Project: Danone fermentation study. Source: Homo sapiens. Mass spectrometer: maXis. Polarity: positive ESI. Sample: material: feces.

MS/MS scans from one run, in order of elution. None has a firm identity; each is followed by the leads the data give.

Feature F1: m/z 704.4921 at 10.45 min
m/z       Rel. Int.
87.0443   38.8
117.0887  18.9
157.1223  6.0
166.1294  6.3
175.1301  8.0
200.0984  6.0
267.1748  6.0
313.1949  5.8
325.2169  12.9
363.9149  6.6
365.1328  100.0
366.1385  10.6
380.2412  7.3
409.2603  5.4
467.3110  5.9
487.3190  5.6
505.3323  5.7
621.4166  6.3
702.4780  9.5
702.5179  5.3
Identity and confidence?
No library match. No formula scored well. Small ions: 157.1223 C9H17O2+, 87.0443 C4H7O2+.

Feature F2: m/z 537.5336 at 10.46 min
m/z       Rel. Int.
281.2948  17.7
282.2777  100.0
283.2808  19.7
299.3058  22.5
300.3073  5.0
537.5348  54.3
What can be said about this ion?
Tentatively N-[2-(hexadecanoylamino)ethyl]hexadecanamide, CCCCCCCCCCCCCCCC(=O)NCCNC(=O)CCCCCCCCCCCCCCC or a related isomer (C34H68N2O2, [M+H]+). Likely class: Fatty Acyls.
Candidates for C34H68N2O2 [M+H]+, with the chance of each: N-[2-(hexadecanoylamino)ethyl]hexadecanamide, CCCCCCCCCCCCCCCC(=O)NCCNC(=O)CCCCCCCCCCCCCCC 0.68; not listed 0.32
Peaks: 537.5348 C34H69N2O2+ (precursor); 299.3058 C18H39N2O+; 282.2777 C18H36NO+; 281.2948 C18H37N2+

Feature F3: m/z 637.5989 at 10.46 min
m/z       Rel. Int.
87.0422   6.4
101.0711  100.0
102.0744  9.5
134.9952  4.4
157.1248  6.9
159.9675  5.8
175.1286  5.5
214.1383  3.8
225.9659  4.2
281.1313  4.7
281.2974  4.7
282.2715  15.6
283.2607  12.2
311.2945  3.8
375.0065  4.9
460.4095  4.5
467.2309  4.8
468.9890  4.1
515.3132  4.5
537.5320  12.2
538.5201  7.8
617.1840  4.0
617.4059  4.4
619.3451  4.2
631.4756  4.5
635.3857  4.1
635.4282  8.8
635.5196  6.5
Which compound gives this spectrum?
Reads as inorganic or metal-containing ion. A better scan would help confirm this.

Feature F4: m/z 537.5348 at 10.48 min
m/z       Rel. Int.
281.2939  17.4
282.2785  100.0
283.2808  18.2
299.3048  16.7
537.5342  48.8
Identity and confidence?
Tentatively N-[2-(hexadecanoylamino)ethyl]hexadecanamide, CCCCCCCCCCCCCCCC(=O)NCCNC(=O)CCCCCCCCCCCCCCC or a related isomer (C34H68N2O2, [M+H]+). Likely class: Fatty Acyls.
Candidates for C34H68N2O2 [M+H]+, with the chance of each: N-[2-(hexadecanoylamino)ethyl]hexadecanamide, CCCCCCCCCCCCCCCC(=O)NCCNC(=O)CCCCCCCCCCCCCCC 0.68; not listed 0.32
Peaks: 537.5342 C34H69N2O2+ (precursor); 299.3048 C18H39N2O+; 282.2785 C18H36NO+; 281.2939 C18H37N2+

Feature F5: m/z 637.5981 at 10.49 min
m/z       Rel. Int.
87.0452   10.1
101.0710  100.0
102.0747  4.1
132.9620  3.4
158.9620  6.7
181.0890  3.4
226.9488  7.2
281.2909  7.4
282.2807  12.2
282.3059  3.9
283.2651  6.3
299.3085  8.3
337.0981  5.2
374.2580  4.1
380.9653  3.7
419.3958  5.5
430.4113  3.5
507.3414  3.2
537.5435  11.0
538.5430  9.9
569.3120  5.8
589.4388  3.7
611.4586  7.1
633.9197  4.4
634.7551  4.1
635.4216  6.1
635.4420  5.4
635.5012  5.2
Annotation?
Reads as inorganic or metal-containing ion. A better scan would help confirm this.

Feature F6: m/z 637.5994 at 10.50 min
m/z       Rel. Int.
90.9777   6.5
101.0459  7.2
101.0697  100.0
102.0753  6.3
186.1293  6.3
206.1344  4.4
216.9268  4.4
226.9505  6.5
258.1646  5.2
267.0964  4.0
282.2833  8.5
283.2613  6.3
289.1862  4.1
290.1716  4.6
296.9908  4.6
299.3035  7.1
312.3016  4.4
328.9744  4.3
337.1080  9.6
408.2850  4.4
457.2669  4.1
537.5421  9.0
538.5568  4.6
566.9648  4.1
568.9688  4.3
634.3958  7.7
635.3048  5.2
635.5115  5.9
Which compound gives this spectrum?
Reads as inorganic or metal-containing ion. A better scan would help confirm this.

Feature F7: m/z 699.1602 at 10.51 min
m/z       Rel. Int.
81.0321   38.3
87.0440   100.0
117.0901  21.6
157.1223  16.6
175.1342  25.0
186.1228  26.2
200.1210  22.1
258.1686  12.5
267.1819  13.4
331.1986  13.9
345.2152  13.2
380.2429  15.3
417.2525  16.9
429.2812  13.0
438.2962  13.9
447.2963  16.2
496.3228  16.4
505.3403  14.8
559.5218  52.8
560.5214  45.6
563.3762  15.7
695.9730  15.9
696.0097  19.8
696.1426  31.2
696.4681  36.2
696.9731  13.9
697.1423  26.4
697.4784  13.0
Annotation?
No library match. No formula scored well. Small ions: 157.1223 C9H17O2+, 87.0440 C4H7O2+.

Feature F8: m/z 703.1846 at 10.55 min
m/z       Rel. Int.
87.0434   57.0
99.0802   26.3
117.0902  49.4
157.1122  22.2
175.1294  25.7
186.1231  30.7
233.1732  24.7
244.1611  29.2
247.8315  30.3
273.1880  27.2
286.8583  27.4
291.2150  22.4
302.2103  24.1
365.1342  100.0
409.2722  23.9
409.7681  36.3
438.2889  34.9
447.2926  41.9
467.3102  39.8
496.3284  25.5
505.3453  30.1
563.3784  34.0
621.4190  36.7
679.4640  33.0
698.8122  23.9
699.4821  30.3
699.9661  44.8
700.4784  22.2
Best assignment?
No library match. No formula scored well. Small ions: 99.0802 C6H11O+, 87.0434 C4H7O2+.

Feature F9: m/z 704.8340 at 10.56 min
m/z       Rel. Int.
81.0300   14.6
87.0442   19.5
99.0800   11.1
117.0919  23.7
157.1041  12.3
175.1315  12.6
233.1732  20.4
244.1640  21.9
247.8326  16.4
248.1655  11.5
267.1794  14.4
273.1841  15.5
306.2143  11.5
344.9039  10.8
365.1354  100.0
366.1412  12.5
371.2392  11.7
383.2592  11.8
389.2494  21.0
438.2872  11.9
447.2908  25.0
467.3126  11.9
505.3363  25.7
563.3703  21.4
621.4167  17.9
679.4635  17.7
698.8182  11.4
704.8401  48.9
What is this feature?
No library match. No formula scored well. Small ions: 99.0800 C6H11O+, 87.0442 C4H7O2+.

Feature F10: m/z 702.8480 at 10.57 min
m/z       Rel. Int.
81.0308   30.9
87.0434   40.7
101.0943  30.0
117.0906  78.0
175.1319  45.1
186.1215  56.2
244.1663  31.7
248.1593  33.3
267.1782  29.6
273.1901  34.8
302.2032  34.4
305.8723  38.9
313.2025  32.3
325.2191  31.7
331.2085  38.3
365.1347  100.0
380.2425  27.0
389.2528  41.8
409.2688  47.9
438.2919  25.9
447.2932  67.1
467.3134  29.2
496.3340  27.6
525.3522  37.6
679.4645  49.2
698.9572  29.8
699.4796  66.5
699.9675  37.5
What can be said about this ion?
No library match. No formula scored well. Small ions: 117.0906 C6H13O2+, 87.0434 C4H7O2+.

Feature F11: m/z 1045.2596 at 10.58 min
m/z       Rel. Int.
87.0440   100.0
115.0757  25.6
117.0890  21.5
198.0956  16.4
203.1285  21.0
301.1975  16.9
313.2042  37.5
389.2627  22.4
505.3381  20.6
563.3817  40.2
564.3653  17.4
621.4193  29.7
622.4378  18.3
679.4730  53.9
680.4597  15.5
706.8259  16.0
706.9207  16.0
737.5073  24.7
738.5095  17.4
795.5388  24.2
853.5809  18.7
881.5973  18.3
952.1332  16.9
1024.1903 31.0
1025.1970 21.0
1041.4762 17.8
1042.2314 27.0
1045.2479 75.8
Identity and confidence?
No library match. No formula scored well. Small ions: 115.0757 C6H11O2+, 87.0440 C4H7O2+.

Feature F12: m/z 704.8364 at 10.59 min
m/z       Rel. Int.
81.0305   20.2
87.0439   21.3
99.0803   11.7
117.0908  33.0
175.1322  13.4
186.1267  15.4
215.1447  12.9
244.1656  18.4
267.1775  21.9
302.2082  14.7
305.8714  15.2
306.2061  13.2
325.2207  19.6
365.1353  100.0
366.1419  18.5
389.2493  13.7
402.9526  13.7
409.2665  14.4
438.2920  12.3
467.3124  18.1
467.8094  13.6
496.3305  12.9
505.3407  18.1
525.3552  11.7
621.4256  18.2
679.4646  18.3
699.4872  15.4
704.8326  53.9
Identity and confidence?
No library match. No formula scored well. Small ions: 117.0908 C6H13O2+, 99.0803 C6H11O+, 87.0439 C4H7O2+.

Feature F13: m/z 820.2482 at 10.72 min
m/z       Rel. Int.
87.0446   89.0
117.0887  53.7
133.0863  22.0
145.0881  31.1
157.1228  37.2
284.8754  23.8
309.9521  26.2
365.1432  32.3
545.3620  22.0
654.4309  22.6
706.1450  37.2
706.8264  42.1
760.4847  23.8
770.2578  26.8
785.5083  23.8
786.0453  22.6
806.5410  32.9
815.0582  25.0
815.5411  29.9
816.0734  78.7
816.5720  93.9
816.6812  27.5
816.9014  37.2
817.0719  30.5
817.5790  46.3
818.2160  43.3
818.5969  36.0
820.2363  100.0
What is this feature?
Ion formula probably C34H46NO22+.

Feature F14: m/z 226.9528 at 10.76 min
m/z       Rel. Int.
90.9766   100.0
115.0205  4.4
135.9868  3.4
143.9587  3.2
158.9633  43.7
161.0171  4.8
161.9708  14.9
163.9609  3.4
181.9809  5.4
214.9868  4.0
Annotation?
Reads as inorganic or metal-containing ion.

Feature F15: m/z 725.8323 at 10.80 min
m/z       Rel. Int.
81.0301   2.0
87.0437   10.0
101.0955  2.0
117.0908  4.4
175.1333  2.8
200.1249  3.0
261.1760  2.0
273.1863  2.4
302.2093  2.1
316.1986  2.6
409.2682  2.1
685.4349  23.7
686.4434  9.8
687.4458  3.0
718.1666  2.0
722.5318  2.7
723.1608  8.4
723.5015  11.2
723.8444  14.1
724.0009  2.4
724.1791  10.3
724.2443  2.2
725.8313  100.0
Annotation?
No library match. No formula scored well. Small ions: 117.0908 C6H13O2+, 87.0437 C4H7O2+.
